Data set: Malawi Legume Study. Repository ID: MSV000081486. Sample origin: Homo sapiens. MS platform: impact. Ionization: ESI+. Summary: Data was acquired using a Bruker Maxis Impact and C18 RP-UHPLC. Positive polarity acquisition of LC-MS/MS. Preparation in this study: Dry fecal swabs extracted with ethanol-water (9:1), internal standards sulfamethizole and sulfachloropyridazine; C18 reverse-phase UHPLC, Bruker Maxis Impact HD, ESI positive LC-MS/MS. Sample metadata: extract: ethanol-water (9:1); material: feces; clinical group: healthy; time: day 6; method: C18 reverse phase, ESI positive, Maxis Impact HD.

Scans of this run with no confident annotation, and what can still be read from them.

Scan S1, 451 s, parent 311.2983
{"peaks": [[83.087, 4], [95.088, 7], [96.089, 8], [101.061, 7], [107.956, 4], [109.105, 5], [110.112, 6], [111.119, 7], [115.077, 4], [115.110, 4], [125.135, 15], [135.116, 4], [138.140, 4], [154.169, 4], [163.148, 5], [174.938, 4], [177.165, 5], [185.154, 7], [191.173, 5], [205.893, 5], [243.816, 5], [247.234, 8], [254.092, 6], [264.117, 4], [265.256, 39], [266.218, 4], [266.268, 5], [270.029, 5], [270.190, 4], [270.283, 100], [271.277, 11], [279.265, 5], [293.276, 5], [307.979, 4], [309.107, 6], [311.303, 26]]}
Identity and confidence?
Composition C20H39O2+; not identified further. This scan alone may not settle the call. Some main peaks are unassigned, so the spectrum may be mixed.

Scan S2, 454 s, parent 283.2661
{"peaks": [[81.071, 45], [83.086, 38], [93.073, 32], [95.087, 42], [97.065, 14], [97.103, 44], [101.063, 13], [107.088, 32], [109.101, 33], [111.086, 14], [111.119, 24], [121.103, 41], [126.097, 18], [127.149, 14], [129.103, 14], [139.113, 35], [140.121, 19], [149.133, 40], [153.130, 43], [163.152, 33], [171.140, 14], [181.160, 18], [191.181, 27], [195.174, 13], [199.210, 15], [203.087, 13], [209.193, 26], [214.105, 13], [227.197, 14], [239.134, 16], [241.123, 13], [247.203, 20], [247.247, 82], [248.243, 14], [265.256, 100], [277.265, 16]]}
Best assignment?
Losses from the precursor: H2O to 265.256. Small ions: 139.113 C9H15O+, 127.149 C9H19+, 111.119 C8H15+, 97.103 C7H13+, 95.087 C7H11+, 83.086 C6H11+, 81.071 C6H9+. No formula scored well. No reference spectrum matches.

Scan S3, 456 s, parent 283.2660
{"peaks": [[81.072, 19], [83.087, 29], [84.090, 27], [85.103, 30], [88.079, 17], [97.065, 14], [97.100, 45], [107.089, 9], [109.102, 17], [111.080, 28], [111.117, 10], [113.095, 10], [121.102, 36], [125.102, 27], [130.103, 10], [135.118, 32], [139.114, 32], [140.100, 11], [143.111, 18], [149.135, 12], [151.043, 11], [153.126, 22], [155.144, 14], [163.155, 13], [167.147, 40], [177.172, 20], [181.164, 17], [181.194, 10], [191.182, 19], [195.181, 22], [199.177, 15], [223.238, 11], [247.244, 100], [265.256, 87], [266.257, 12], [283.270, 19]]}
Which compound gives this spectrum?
Composition C18H35O2+; not identified further.

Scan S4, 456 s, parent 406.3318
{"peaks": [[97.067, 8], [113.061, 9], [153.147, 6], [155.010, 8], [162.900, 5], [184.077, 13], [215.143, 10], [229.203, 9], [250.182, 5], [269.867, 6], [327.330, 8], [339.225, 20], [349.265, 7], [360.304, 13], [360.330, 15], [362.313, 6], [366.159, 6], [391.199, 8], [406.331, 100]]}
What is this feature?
Composition C25H44NO3+; not identified further. This scan alone may not settle the call.

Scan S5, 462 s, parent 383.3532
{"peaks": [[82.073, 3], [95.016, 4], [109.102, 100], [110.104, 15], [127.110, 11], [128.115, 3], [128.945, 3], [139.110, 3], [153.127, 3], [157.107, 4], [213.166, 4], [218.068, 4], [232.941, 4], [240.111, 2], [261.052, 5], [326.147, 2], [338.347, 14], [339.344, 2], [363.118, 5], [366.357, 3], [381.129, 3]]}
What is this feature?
Composition C24H47O3+; not identified further. This scan alone may not settle the call.
Peaks: 109.102: C8H13+

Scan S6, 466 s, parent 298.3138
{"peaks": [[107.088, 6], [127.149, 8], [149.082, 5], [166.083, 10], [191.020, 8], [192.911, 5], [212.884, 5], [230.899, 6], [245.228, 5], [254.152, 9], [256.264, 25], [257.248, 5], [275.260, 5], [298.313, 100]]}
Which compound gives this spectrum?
Ion formula probably C19H40NO+. This scan alone may not settle the call.

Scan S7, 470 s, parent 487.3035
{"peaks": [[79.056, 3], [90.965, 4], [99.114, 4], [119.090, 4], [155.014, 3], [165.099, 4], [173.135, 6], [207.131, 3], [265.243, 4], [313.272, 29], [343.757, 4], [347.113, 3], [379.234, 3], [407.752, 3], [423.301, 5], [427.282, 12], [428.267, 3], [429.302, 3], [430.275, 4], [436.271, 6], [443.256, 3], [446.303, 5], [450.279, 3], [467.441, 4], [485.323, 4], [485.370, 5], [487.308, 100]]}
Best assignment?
Losses from the precursor: C2H4O2 to 427.282. Small ions: 173.135 C13H17+, 79.056 C6H7+. No formula scored well. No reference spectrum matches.

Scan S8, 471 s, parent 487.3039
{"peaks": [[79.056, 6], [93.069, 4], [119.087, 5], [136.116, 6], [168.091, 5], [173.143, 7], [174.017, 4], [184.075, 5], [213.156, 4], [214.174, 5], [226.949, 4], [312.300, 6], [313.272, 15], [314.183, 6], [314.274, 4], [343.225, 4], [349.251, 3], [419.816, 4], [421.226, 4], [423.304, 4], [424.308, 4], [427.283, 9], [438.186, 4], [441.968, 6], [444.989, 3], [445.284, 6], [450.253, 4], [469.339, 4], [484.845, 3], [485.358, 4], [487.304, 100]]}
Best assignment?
Losses from the precursor: C2H4O2 to 427.283. Small ions: 119.087 C9H11+. No formula scored well. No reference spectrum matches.

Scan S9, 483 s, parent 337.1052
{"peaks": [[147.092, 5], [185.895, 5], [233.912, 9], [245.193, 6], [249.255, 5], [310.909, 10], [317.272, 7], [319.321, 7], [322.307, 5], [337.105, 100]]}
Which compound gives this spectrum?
Ion formula probably C18H18NaO5+. This scan alone may not settle the call.

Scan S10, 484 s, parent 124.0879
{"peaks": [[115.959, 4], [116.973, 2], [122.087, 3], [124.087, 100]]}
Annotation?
Ion formula probably C6H10N3+.

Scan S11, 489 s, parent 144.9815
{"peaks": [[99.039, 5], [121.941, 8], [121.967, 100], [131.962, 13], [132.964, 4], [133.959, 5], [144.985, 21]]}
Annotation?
Ion formula probably C2H7ClO3P+. This scan alone may not settle the call. Some main peaks are unassigned, so the spectrum may be mixed.

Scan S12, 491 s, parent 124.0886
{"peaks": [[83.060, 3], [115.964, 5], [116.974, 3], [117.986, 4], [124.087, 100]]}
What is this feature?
Ion formula probably C6H10N3+. This scan alone may not settle the call.

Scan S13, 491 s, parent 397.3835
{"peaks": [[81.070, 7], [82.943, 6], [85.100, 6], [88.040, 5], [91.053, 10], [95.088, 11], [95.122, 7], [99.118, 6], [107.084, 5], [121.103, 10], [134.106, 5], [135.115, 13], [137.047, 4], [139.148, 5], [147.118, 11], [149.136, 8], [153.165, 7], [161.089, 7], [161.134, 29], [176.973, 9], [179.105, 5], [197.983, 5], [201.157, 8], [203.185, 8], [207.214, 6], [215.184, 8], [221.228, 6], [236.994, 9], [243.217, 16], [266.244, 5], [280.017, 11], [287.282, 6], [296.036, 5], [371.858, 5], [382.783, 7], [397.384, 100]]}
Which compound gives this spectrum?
Ion formula probably C29H49+.

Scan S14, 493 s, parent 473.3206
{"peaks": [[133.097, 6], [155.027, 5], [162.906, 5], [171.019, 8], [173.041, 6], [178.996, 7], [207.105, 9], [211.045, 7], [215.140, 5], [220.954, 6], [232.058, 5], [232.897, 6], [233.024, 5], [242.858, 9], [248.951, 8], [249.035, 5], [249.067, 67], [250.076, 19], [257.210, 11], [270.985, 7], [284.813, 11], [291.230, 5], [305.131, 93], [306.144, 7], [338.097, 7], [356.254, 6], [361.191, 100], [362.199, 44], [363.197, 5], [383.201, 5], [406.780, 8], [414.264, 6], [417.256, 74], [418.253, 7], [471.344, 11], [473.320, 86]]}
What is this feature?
Ion formula probably C29H46O3P+. This scan alone may not settle the call.

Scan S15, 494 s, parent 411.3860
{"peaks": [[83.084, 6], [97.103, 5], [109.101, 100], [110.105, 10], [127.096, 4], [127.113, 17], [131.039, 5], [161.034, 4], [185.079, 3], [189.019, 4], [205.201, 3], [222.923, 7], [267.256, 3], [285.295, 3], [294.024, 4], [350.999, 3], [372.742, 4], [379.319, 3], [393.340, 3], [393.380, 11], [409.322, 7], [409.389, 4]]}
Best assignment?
Composition C26H51O3+; not identified further. This scan alone may not settle the call.
Peaks: 109.101: C8H13+; 127.113: C8H15O+

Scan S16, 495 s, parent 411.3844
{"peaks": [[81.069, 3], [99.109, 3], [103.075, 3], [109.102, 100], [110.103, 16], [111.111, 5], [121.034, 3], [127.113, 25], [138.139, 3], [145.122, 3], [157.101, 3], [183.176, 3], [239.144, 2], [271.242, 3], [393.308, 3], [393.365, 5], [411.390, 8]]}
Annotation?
C26H51O3+; most likely C26H50O3 as [M+H]+. No structure assigned. This scan alone may not settle the call.
Peaks: 109.102: C8H13+; 127.113: C8H15O+; 411.390: C26H51O3+ (precursor)
